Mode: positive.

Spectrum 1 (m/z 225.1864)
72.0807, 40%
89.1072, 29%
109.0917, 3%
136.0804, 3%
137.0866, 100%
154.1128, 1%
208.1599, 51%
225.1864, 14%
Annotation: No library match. No formula scored well. Mass differences fit NH3 to 208.1599. It comes off at 218 s.

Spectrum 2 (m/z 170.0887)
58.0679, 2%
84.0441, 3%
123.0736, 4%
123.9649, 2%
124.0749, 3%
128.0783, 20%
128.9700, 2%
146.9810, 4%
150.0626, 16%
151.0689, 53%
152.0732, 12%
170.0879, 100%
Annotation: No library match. No formula scored well. Mass differences fit C2H2O to 128.0783. It comes off at 224 s.

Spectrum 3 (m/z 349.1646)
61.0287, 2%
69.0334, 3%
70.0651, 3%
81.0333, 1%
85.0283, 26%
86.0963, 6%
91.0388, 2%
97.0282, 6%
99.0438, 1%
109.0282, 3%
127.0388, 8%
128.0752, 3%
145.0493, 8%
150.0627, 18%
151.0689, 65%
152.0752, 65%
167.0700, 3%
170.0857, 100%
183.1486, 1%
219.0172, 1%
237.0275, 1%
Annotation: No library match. No formula scored well. By mass alone: 145.0493 C6H9O4+, 127.0388 C6H7O3+, 97.0282 C5H5O2+, 86.0963 C5H12N+, 85.0283 C4H5O2+. It comes off at 224 s.

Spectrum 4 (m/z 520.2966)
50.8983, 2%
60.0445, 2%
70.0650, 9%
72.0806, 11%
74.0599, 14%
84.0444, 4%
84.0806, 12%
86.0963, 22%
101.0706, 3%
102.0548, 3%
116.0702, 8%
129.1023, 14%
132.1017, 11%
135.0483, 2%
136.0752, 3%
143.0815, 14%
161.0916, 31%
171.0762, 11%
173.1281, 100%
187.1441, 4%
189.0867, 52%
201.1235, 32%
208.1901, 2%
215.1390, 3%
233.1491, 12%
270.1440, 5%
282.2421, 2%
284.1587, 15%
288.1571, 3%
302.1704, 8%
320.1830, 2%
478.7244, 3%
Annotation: Ion C22H42N5O9+, likely [M+H]+ of C22H41N5O9; structure open. It comes off at 225 s.
Assigned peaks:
- 302.1704: C13H24N3O5+
- 270.1440: C12H20N3O4+
- 233.1491: C10H21N2O4+
- 201.1235: C9H17N2O3+
- 189.0867: C7H13N2O4+
- 187.1441: C9H19N2O2+
- 173.1281: C8H17N2O2+
- 171.0762: C7H11N2O3+
- 161.0916: C6H13N2O3+
- 143.0815: C6H11N2O2+
- 132.1017: C6H14NO2+
- 129.1023: C6H13N2O+
- 116.0702: C5H10NO2+
- 86.0963: C5H12N+
- 84.0806: C5H10N+
- 74.0599: C3H8NO+
- 72.0806: C4H10N+
- 70.0650: C4H8N+

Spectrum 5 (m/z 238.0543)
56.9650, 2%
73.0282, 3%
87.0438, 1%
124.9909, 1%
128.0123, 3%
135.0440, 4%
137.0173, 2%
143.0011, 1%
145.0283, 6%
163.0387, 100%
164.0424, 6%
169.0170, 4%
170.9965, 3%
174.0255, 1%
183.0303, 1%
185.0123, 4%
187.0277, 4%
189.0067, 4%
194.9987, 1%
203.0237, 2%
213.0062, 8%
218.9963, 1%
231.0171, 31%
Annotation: Reads as calcium adduct ion (CaC7H18O4S+). It comes off at 227 s.

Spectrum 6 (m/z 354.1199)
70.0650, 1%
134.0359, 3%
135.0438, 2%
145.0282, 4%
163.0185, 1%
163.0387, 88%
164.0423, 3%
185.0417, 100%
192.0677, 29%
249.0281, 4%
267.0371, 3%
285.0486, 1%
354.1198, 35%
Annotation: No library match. Ranked ion formulas (unconfirmed): C11H27NNaO6P2+ (85% of fragment height). Mass differences fit C6H10O5 to 192.0677. It comes off at 232 s.

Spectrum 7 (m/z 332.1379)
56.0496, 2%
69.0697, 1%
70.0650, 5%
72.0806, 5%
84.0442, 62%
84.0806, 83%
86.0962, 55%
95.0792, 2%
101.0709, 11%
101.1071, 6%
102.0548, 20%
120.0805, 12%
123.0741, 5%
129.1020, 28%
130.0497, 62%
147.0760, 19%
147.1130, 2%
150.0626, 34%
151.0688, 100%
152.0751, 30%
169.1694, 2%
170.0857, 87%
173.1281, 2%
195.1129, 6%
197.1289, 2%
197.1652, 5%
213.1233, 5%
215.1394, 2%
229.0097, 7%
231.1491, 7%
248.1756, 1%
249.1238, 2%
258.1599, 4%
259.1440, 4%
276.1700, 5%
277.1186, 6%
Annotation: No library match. No formula scored well. Mass differences fit C6H10O5 to 170.0857. By mass alone: 147.0760 C5H11N2O3+, 130.0497 C5H8NO3+, 129.1020 C6H13N2O+, 120.0805 C8H10N+, 102.0548 C4H8NO2+, 101.1071 C5H13N2+, 101.0709 C4H9N2O+, 86.0962 C5H12N+, 84.0806 C5H10N+, 84.0442 C4H6NO+, 72.0806 C4H10N+. It comes off at 232 s.

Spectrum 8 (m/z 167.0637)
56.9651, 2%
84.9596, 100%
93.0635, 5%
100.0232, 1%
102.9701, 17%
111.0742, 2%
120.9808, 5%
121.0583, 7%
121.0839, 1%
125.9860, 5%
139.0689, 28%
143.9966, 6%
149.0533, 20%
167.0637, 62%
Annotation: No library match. No formula scored well. Mass differences fit H2O to 149.0533, CO to 139.0689. It comes off at 233 s.

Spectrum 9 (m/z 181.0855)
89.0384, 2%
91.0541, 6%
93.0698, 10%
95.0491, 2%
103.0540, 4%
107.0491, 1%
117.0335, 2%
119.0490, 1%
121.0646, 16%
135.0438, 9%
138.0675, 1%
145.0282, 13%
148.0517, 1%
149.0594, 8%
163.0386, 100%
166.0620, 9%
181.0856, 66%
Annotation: Composition C10H13O3+; not identified further. Some main peaks are unassigned, so the spectrum may be mixed. It comes off at 233 s.

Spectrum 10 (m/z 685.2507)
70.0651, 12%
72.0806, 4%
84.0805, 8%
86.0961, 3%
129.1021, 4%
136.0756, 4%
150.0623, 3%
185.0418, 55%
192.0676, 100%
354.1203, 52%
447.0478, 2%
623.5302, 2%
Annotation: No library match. No formula scored well. By mass alone: 84.0805 C5H10N+, 70.0651 C4H8N+. It comes off at 240 s.

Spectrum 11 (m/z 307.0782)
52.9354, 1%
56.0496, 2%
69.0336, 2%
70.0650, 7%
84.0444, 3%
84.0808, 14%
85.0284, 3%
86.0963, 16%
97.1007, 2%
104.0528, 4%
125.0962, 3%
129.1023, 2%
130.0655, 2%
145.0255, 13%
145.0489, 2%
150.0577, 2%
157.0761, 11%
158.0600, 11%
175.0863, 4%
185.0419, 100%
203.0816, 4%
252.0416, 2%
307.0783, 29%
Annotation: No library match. No formula scored well. Mass differences fit C6H10O5 to 145.0255. By mass alone: 86.0963 C5H12N+, 84.0808 C5H10N+, 70.0650 C4H8N+. It comes off at 246 s.

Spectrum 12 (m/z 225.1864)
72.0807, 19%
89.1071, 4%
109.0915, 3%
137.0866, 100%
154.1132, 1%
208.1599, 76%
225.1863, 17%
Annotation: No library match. No formula scored well. Mass differences fit NH3 to 208.1599. It comes off at 264 s.

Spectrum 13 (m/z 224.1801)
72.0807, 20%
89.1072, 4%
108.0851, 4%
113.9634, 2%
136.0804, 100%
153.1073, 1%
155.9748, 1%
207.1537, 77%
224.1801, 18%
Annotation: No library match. No formula scored well. Mass differences fit NH3 to 207.1537. It comes off at 266 s.

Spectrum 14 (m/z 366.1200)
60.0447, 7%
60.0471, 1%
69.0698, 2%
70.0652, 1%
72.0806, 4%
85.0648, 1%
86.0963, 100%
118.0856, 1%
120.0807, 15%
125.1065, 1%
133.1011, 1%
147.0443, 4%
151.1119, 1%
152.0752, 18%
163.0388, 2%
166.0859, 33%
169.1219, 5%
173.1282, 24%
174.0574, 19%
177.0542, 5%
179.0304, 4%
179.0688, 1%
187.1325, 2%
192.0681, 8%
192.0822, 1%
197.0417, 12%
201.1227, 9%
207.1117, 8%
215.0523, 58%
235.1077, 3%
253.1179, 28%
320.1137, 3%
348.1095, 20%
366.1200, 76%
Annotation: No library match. No formula scored well. Mass differences fit H2O to 348.1095. By mass alone: 173.1282 C8H17N2O2+, 120.0807 C8H10N+, 86.0963 C5H12N+, 60.0447 C2H6NO+. It comes off at 279 s.

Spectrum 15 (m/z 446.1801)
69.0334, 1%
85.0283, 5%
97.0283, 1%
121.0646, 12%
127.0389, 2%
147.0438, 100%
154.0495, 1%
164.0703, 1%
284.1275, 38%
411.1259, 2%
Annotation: Tentatively O=C(C=Cc1ccc(OC2OC(CO)C(O)C(O)C2O)cc1)NCCc1ccc(O)cc1 or a related isomer (C23H27NO8, [M+H]+). Likely class: Organooxygen compounds. It comes off at 284 s.
Candidates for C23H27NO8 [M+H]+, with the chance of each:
- O=C(C=Cc1ccc(O)cc1)NCCc1ccc(OC2OC(CO)C(O)C(O)C2O)cc1, p=30%
- O=C(C=Cc1ccc(OC2OC(CO)C(O)C(O)C2O)cc1)NCCc1ccc(O)cc1, p=30%
- something else, p=40%
Assigned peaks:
- 284.1275: C17H18NO3+
- 147.0438: C9H7O2+
- 121.0646: C8H9O+
- 85.0283: C4H5O2+

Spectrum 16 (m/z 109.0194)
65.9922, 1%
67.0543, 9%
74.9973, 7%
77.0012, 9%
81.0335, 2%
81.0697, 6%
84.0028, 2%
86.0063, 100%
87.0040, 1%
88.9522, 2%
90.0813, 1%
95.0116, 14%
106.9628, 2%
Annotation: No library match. No formula scored well. It comes off at 300 s.

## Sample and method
Organism or sample type: Nicotiana benthamiana
MS platform: Q Exactive
Preparation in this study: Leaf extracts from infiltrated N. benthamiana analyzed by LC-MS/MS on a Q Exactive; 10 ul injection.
Treatment: cinnamic acid-d6 injection
Genotype: expressing PmSPS1, PmSPS2 and PmOMT4
Material: leaf
Data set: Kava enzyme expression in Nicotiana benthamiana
